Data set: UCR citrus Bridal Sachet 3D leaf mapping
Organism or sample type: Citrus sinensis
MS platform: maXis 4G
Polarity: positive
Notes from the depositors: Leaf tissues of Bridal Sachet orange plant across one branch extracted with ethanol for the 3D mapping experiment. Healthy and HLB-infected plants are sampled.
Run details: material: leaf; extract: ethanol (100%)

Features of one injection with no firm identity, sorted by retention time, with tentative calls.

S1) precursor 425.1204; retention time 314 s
{"data": [[425.120, 999, "C21H22NaO8+ (precursor)"], [395.073, 252, "C19H16NaO8+ loss of C2H6"], [396.080, 85], [410.094, 80], [411.100, 19, "C20H20NaO8+ loss of CH2"], [397.092, 13], [327.922, 12], [358.053, 11], [406.787, 9], [175.042, 9]]}
Result: Tentatively Nobiletin, COc1ccc(-c2cc(=O)c3c(OC)c(OC)c(OC)c(OC)c3o2)cc1OC (C21H22O8, [M+Na]+). Class: Flavonoids.
Possible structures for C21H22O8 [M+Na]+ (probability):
- Nobiletin, COc1ccc(-c2cc(=O)c3c(OC)c(OC)c(OC)c(OC)c3o2)cc1OC, p=0.69
- other, p=0.31

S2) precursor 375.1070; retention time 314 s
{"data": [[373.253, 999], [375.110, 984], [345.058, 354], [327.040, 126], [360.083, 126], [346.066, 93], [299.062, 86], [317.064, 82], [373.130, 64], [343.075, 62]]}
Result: Tentative composition C19H19O8+.

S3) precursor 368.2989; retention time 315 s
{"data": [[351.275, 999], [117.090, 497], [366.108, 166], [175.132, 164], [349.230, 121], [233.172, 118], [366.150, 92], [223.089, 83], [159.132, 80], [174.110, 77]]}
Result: Unassigned.

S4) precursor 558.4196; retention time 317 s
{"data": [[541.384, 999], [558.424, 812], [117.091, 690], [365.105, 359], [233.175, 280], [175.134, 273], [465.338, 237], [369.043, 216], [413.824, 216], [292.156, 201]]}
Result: Ion formula C27H60NO10+; adduct and structure open. This scan alone may not settle the call. Much of the strong signal is not assigned to this ion.

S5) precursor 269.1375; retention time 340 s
{"data": [[163.075, 999, "C10H11O2+"], [135.080, 905, "C9H11O+"], [107.084, 429, "C8H11+"], [115.054, 167, "C9H7+"], [241.142, 150, "C13H21O4+ loss of CO"], [148.107, 133], [119.087, 129], [195.100, 129, "C11H15O3+ loss of C3H6O2"], [245.070, 129], [197.076, 124]]}
Result: Ion C14H21O5+, likely [M+H]+ of C14H20O5; structure open.

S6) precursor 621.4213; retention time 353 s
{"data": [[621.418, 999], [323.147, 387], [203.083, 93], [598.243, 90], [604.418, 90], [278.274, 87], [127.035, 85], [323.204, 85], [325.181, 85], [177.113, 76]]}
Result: Tentative composition C30H62NaO11+. This ion alone may not settle the call.

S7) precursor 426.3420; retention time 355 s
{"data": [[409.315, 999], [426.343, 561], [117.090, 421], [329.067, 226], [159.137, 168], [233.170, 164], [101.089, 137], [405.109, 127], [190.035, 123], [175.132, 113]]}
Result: Mass differences fit NH3 to 409.315.

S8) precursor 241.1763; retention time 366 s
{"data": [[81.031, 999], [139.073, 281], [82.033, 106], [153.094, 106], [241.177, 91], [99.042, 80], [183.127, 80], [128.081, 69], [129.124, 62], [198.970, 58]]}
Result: Unassigned.

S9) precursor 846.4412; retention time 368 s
{"data": [[437.193, 999, "C26H29O6+"], [438.198, 219], [415.215, 144, "C17H35O11+"], [119.084, 112, "C9H11+"], [135.083, 55], [416.201, 32]]}
Result: Tentative composition C48H64NO12+. This ion alone may not settle the call.

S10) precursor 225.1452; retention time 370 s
{"data": [[81.031, 999, "C3H6NaO+"], [126.027, 504], [137.057, 362, "C6H10NaO2+ loss of C5H12O"], [149.010, 172], [139.073, 168, "C6H12NaO2+ loss of C5H10O"], [181.086, 134], [153.957, 121], [138.049, 103], [201.056, 103], [127.031, 95]]}
Result: Tentative composition C11H22NaO3+. This ion alone may not settle the call.

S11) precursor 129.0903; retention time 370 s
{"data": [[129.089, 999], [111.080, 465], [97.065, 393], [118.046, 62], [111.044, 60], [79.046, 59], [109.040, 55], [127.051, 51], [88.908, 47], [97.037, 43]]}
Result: Mass differences fit H2O to 111.080. Ranked ion formulas (unconfirmed): C7H13O2+ (45% of fragment height). Top candidate: [M+H]+ of C7H12O2. Assuming C7H13O2+: fragments: 111.080 C7H11O+, 97.065 C6H9O+.

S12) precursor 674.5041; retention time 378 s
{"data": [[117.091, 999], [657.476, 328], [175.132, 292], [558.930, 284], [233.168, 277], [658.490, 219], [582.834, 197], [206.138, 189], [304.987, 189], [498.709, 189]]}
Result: Ion formula C33H72NO12+; adduct and structure open. This ion alone may not settle the call. Much of the strong signal is not assigned to this ion.

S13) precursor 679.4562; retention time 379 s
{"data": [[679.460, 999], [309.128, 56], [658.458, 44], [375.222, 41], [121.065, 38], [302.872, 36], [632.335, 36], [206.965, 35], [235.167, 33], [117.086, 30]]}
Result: Tentative composition C33H68NaO12+. This ion alone may not settle the call.

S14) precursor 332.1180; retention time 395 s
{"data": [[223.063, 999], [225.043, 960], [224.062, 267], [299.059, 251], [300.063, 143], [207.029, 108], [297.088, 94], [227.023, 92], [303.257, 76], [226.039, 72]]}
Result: Reads as siloxane background ion.

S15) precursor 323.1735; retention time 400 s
{"data": [[161.132, 999, "C12H17+"], [323.171, 327, "C20H23N2O2+ (precursor)"], [267.112, 234, "C16H15N2O2+ loss of C4H8"], [162.134, 232], [321.183, 170], [146.107, 117], [254.129, 92], [208.812, 84], [109.099, 81], [249.171, 78]]}
Result: Tentative composition C20H23N2O2+.
Possible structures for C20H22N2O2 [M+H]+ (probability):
- CC(C)(C)c1ccc(CCOc2ncnc3cc(O)ccc23)cc1 (in silico), p=0.11
- 4-[2-(4-tert-butylphenyl)ethoxy]-1H-quinazolin-2-one, CC(C)(C)c1ccc(CCOc2nc(=O)[nH]c3ccccc23)cc1, p=0.09
- other, p=0.80

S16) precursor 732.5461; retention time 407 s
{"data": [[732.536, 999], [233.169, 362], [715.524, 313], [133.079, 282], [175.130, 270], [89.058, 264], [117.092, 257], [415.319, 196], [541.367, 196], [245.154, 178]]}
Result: Tentative composition C36H78NO13+. This ion alone may not settle the call.

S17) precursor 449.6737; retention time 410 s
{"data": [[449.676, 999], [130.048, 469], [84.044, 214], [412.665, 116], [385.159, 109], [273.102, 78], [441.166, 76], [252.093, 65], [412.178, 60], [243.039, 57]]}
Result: By mass alone: 84.044 C4H6NO+. Often a marker: 84.044 (glutamate or glutamine fragment); isomers are possible.

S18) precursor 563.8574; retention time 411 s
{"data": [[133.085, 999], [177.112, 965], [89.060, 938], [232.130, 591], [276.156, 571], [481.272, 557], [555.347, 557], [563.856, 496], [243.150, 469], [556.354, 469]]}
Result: By mass alone: 89.060 C4H9O2+. Often a marker: 89.060 (polyethylene glycol unit); isomers are possible.

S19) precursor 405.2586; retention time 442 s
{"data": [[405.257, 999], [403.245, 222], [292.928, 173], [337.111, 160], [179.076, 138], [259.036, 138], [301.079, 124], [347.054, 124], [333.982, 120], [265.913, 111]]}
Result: Tentative composition C22H38NaO5+. This ion alone may not settle the call.

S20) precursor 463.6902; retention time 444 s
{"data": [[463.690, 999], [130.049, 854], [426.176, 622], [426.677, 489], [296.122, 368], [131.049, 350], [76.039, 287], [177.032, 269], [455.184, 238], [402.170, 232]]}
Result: By mass alone: 76.039 C2H6NO2+.

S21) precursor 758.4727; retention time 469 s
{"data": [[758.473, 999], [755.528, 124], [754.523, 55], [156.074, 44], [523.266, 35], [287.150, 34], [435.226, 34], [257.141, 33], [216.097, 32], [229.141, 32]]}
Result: No confident match or formula.

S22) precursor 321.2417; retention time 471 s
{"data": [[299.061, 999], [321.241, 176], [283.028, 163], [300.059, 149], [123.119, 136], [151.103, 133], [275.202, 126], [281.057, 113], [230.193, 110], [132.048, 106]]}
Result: Tentative composition C20H33O3+. This scan alone may not settle the call. Much of the strong signal is not assigned to this ion.

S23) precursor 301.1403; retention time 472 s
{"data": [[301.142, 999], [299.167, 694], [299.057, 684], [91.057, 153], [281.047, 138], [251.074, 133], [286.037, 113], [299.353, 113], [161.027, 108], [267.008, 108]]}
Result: Tentative composition C16H22NaO4+. This scan alone may not settle the call. Much of the strong signal is not assigned to this ion.

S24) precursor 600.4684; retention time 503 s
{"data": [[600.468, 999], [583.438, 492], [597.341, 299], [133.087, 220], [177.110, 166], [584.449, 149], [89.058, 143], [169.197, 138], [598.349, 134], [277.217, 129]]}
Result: [M+NH4]+ of C30H62O10; a weak lead is Polidocanol, CCCCCCCCCCCCOCCOCCOCCOCCOCCOCCOCCOCCOCCO or something close to it.

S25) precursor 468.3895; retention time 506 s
{"data": [[451.365, 999, "C24H51O7+ loss of NH3"], [133.085, 468], [468.389, 301, "C24H54NO7+ (precursor)"], [452.364, 247], [283.175, 215, "C12H27O7+"], [89.057, 192], [359.201, 144], [233.183, 131], [427.310, 118], [277.216, 112]]}
Result: Ion C24H54NO7+, likely [M+NH4]+ of C24H50O7; structure open. This scan alone may not settle the call.
Possible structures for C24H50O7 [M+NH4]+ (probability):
- Hexaethylene glycol monododecyl ether, CCCCCCCCCCCCOCCOCCOCCOCCOCCOCCO, p=0.24
- other, p=0.76

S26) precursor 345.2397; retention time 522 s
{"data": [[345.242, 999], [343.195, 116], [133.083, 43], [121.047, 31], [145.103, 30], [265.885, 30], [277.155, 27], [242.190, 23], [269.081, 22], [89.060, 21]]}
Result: By mass alone: 89.060 C4H9O2+. Often a marker: 89.060 (polyethylene glycol unit); isomers are possible.

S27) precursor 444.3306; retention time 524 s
{"data": [[427.306, 999, "C24H43O6+ loss of NH3"], [315.181, 477, "C16H27O6+"], [165.091, 232, "C10H13O2+"], [444.333, 228, "C24H46NO6+ (precursor)"], [133.082, 220], [428.307, 195], [177.111, 166], [316.187, 146], [89.060, 129], [233.182, 116]]}
Result: Tentative composition C24H46NO6+. This scan alone may not settle the call.

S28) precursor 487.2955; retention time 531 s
{"data": [[431.232, 999, "C25H36O4P+ loss of C4H8"], [487.296, 851, "C29H44O4P+ (precursor)"], [375.170, 828, "C21H28O4P+"], [471.329, 776], [319.109, 470, "C17H20O4P+"], [263.047, 300], [432.238, 226], [376.173, 208], [359.206, 206], [472.335, 190]]}
Result: Ion C29H44O4P+, likely [M+H]+ of C29H43O4P; structure open.
Possible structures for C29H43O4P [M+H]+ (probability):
- CC(C)(C)c1cc2c(c(C(C)(C)C)c1)OP(=O)(O)Oc1c(cc(C(C)(C)C)cc1C(C)(C)C)C2, p=0.41
- CC(C)(C)c1cc(C(C)(C)C)c2cc1Cc1cc(c(C(C)(C)C)cc1C(C)(C)C)OP(=O)(O)O2, p=0.07
- COP1(=O)Oc2c(cc(C(C)(C)C)cc2C(C)(C)C)-c2cc(C(C)(C)C)cc(C(C)(C)C)c2O1, p=0.05
- CC(C)(C)c1cc2c(cc1C(C)(C)C)OP(=O)(O)Oc1cc(C(C)(C)C)c(C(C)(C)C)cc1C2, p=0.04
- CC(C)(C)c1cc2c(c(C(C)(C)C)c1)Cc1c(cc(C(C)(C)C)cc1C(C)(C)C)OP(=O)(O)O2, p=0.03
- other, p=0.40

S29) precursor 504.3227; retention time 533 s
{"data": [[487.298, 999, "C29H44O4P+ loss of NH3"], [375.171, 649, "C21H28O4P+"], [431.235, 362, "C25H36O4P+ loss of C4H11N"], [488.298, 331], [319.109, 313, "C17H20O4P+"], [376.175, 206], [432.234, 164], [320.110, 108], [263.050, 105], [504.316, 82, "C29H47NO4P+ (precursor)"]]}
Result: Tentative composition C29H47NO4P+.
Possible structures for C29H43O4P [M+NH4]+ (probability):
- CC(C)(C)c1cc2c(c(C(C)(C)C)c1)OP(=O)(O)Oc1c(cc(C(C)(C)C)cc1C(C)(C)C)C2, p=0.47
- other, p=0.53

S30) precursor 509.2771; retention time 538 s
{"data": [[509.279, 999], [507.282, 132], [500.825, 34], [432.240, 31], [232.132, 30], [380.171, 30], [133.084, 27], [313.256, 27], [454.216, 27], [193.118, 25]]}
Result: Tentative composition C29H43NaO4P+. This ion alone may not settle the call.
